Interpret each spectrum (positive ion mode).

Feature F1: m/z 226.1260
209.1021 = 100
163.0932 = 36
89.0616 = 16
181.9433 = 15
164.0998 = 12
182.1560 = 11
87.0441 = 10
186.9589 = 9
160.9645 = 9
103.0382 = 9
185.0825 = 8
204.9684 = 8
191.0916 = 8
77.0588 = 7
Fragments with one fitting formula: 77.0588 C3H9O2+. RT 1.2 min.

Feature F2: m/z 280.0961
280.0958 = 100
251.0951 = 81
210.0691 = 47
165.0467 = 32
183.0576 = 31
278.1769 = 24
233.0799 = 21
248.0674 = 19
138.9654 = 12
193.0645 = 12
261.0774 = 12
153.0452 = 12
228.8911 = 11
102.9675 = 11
Unassigned. RT 1.4 min.

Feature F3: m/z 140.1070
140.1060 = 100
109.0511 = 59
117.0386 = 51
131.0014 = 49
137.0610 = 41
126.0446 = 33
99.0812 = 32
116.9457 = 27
Best ion formula, uncertain: C8H14NO+. RT 1.9 min.

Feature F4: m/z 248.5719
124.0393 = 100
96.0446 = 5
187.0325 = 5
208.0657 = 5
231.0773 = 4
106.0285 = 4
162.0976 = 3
Not annotated. RT 2.5 min.

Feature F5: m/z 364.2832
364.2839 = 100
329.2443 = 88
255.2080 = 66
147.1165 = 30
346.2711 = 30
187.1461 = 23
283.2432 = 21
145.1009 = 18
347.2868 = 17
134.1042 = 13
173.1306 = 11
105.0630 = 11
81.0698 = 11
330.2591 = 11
Best ion formula, uncertain: C22H38NO3+. RT 4.2 min.

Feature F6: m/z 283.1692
107.0494 = 100 "C7H7O+ (loss of C12H16O)"
283.1687 = 34 "precursor"
133.0661 = 11
189.1291 = 9
133.1022 = 5
121.0637 = 5 "C8H9O+ (loss of C11H14O)"
138.1119 = 5
147.0813 = 5
189.0901 = 4 "C12H13O2+ (loss of C7H10)"
108.0515 = 4
276.7652 = 4
143.0350 = 3
205.0987 = 3
223.1299 = 3
Ion C19H23O2+, likely [M+H]+ of C19H22O2; structure open. A better scan would help confirm this. RT 4.5 min.

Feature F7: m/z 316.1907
299.1647 = 100 "C19H23O3+ (loss of NH3)"
281.1537 = 88 "C19H21O2+ (loss of H2O + NH3)"
107.0489 = 55 "C7H7O+"
147.0813 = 55
133.0630 = 44
300.1674 = 32
187.1114 = 31 "C13H15O+ (loss of C6H11NO2)"
173.0948 = 27 "C12H13O+ (loss of C7H13NO2)"
282.1539 = 20
188.1217 = 13
187.0067 = 11
139.0822 = 11
316.1886 = 11 "precursor"
148.0869 = 10
Best ion formula, uncertain: C19H26NO3+. Another ion of the same compound would help confirm this. RT 4.7 min.

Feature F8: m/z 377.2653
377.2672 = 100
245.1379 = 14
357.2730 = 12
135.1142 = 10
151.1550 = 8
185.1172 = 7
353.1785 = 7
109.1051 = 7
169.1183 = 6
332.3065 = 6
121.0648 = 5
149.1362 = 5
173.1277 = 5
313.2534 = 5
Fragments with one fitting formula: 121.0648 C8H9O+. RT 5.5 min.

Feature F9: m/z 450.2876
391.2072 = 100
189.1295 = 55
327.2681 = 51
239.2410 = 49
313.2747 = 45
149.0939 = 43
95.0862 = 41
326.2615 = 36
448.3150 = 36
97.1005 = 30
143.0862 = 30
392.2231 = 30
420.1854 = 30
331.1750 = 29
Fragments with one fitting formula: 143.0862 C11H11+, 97.1005 C7H13+, 95.0862 C7H11+. RT 5.8 min.

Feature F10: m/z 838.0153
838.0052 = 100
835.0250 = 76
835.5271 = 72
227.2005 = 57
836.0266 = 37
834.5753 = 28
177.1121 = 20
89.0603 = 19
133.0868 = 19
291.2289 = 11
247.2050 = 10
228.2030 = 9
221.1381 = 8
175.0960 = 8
Fragments with one fitting formula: 89.0603 C4H9O2+. Commonly read as 89.0603 (polyethylene glycol unit), though other structures fit. RT 6.2 min.

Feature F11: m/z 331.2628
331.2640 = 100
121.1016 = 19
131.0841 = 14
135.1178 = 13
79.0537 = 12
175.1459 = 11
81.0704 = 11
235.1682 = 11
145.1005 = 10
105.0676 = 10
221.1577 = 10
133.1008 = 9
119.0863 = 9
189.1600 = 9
The ion is C22H35O2+. RT 6.5 min.

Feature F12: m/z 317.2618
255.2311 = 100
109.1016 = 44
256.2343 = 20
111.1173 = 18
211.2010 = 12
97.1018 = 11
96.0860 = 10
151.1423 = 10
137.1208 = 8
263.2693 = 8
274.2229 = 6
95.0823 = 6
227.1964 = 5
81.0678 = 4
Fragments with one fitting formula: 111.1173 C8H15+, 109.1016 C8H13+, 97.1018 C7H13+. RT 7.0 min.

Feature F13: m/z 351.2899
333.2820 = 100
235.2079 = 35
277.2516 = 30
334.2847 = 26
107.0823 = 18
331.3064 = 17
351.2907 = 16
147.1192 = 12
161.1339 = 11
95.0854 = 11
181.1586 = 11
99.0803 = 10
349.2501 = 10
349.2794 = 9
Best ion formula, uncertain: C22H39O3+. RT 7.2 min.

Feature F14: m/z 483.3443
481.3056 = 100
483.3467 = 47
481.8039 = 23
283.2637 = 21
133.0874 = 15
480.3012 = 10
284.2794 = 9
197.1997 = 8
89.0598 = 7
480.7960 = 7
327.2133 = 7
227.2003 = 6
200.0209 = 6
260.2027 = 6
The ion is C29H48NaO4+. Another ion of the same compound would help confirm this. Much of the strong signal is not assigned to this ion. RT 7.5 min.

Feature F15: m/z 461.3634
149.0959 = 100 "C10H13O+"
427.3589 = 33
443.3530 = 24 "C29H47O3+ (loss of H2O)"
165.0898 = 17 "C10H13O2+"
444.3539 = 14
150.0990 = 14
428.3590 = 8
283.2599 = 7
459.2973 = 6
205.1228 = 6 "C13H17O2+"
219.1368 = 5 "C14H19O2+"
459.8000 = 4
177.0929 = 4
425.3384 = 4 "C29H45O2+ (loss of 2 H2O)"
Best ion formula, uncertain: C29H49O4+. Another ion of the same compound would help confirm this. RT 7.5 min.

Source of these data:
Organism or sample type: Homo sapiens
Instrument: maXis impact HD
Sample: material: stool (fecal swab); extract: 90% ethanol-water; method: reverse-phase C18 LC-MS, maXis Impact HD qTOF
Study: American Gut Phase 1 - Metabolomics
